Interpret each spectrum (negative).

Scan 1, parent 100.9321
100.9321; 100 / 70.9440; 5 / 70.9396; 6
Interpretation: Likely inorganic or metal-containing ion. A better scan would help confirm this. RT 25.9 min. CE 21.5.

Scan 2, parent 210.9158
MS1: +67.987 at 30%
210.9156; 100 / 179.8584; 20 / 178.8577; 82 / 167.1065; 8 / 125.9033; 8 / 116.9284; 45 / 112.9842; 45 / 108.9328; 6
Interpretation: Likely inorganic or metal-containing ion. RT 26.0 min. CE 21.5.

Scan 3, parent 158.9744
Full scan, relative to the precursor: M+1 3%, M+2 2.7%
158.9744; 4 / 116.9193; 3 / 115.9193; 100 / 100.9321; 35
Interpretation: Likely inorganic or metal-containing ion. RT 26.0 min. CE 21.5.

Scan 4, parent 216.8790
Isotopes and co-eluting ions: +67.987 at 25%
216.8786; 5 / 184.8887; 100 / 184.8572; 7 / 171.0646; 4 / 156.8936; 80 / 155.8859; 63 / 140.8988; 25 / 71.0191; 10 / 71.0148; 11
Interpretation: Likely inorganic or metal-containing ion. RT 26.0 min. CE 21.5.

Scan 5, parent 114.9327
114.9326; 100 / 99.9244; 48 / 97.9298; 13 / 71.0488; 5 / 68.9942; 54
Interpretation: Likely inorganic or metal-containing ion. A better scan would help confirm this. The spectrum may be mixed. RT 26.0 min. CE 21.5.

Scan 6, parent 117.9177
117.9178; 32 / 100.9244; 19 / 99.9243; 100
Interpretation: Likely inorganic or metal-containing ion. A better scan would help confirm this. The spectrum may be mixed. RT 26.0 min. CE 21.5.

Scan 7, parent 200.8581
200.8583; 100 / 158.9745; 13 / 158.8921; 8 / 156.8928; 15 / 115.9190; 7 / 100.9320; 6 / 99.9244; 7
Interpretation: Likely inorganic or metal-containing ion. The spectrum may be mixed. RT 26.0 min. CE 21.5.

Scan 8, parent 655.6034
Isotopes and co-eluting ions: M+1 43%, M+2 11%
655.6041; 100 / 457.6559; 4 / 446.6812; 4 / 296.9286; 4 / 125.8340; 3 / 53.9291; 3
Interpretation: Likely inorganic or metal-containing ion. RT 26.0 min. CE 21.5.

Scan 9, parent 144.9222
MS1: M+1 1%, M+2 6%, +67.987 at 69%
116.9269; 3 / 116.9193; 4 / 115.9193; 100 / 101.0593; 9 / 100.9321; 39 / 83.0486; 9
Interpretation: Likely inorganic or metal-containing ion. RT 26.0 min. CE 21.5.

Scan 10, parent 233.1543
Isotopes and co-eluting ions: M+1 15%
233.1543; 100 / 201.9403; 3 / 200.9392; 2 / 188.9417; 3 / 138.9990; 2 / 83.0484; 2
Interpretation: Likely inorganic or metal-containing ion. A better scan would help confirm this. RT 26.0 min. CE 21.5.

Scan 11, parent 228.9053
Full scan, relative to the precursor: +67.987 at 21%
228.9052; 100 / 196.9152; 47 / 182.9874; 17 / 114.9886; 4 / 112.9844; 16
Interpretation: Likely inorganic or metal-containing ion. RT 26.0 min. CE 21.5.

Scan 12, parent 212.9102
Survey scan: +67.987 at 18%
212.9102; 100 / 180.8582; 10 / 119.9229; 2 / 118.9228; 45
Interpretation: Likely inorganic or metal-containing ion. RT 26.0 min. CE 21.5.

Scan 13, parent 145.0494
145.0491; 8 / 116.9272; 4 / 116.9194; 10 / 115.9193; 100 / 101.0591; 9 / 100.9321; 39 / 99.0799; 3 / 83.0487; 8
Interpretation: Likely inorganic or metal-containing ion. The spectrum may be mixed. RT 26.0 min. CE 21.5.

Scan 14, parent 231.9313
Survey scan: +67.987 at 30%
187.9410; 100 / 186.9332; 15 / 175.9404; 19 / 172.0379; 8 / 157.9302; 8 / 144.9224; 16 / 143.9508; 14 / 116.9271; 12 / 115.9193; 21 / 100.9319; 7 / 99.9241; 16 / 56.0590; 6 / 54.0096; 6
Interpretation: Likely inorganic or metal-containing ion. RT 26.0 min. CE 21.5.

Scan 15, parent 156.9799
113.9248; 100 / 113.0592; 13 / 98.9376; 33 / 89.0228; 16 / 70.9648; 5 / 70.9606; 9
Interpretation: Likely inorganic or metal-containing ion. The spectrum may be mixed. RT 26.0 min. CE 21.5.

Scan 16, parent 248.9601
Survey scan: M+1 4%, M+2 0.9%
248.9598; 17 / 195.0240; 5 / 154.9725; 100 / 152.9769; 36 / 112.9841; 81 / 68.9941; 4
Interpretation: Likely inorganic or metal-containing ion. RT 26.0 min. CE 21.5.

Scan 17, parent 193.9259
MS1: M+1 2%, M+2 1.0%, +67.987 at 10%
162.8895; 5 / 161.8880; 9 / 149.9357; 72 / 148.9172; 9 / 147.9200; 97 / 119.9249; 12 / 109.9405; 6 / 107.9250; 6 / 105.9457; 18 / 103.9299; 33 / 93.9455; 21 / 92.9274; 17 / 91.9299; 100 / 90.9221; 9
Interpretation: Likely inorganic or metal-containing ion. RT 26.0 min. CE 21.5.

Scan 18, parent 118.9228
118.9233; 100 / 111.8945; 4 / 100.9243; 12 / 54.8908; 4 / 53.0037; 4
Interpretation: Likely inorganic or metal-containing ion. The spectrum may be mixed. RT 26.0 min. CE 21.5.

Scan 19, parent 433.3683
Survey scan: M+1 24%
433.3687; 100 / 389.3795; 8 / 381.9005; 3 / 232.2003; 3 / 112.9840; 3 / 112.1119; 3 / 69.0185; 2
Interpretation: Ion formula probably C28H49O3-. RT 26.0 min. CE 21.5.

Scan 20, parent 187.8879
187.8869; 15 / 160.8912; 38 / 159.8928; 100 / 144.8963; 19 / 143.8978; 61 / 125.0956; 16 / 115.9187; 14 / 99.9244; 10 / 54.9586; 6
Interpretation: Likely inorganic or metal-containing ion. RT 26.0 min. CE 21.5.

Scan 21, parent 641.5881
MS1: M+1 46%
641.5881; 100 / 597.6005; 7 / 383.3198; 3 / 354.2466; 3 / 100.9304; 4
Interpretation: Ion formula probably C43H77O3-. A better scan would help confirm this. RT 26.0 min. CE 21.5.

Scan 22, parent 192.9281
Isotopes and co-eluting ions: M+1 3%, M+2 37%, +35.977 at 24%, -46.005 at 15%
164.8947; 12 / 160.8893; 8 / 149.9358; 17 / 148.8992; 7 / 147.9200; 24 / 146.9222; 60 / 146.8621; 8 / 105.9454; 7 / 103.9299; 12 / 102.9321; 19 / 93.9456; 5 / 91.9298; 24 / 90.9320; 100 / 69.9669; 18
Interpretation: Likely inorganic or metal-containing ion. RT 26.0 min. CE 21.5.

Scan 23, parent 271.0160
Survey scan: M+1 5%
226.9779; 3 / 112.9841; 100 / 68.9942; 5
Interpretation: Likely inorganic or metal-containing ion. RT 26.0 min. CE 21.5.

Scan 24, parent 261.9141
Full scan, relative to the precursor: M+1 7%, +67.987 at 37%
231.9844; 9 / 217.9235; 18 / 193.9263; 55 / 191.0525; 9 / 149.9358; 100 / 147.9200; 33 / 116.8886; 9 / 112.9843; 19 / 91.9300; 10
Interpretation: Likely inorganic or metal-containing ion. RT 26.1 min. CE 21.5.

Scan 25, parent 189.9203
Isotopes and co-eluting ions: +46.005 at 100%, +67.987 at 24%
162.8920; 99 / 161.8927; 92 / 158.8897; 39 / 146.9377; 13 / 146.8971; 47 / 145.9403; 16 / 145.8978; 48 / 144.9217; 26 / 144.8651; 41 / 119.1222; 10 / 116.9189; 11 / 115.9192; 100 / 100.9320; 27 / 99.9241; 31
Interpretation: Likely inorganic or metal-containing ion. RT 26.1 min. CE 21.5.

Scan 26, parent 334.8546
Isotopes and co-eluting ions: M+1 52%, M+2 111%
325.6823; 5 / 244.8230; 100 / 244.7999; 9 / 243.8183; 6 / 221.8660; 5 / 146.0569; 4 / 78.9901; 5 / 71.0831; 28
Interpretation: Likely inorganic or metal-containing ion. A better scan would help confirm this. RT 26.1 min. CE 21.5.

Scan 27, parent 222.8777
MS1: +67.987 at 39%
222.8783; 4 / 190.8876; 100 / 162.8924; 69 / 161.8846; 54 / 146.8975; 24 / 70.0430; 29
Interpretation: Likely inorganic or metal-containing ion. RT 26.1 min. CE 21.5.

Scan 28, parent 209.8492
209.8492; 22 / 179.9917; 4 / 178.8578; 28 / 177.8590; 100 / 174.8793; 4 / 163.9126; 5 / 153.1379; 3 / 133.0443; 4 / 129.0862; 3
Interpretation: Likely inorganic or metal-containing ion. RT 26.1 min. CE 21.5.

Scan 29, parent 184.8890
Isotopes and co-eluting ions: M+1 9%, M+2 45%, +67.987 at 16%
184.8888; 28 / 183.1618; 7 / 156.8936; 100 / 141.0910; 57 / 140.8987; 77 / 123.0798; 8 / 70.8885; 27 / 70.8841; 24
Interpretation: Likely inorganic or metal-containing ion. A better scan would help confirm this. RT 26.1 min. CE 21.5.

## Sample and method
Sample origin: Solanum lycopersicum
Mass spectrometer: Thermo Q Exactive Plus Orbitrap
Sample metadata: treatment: hypoxia (48 h waterlogging); strain: Moneymaker; extract: isopropanol/chloroform/methanol lipid extraction; material: roots; method: C30 reversed phase, negative mode; chromatography: Reversed phase; Thermo Accucore C30 (150 x 2.1mm,2.6um)
Study: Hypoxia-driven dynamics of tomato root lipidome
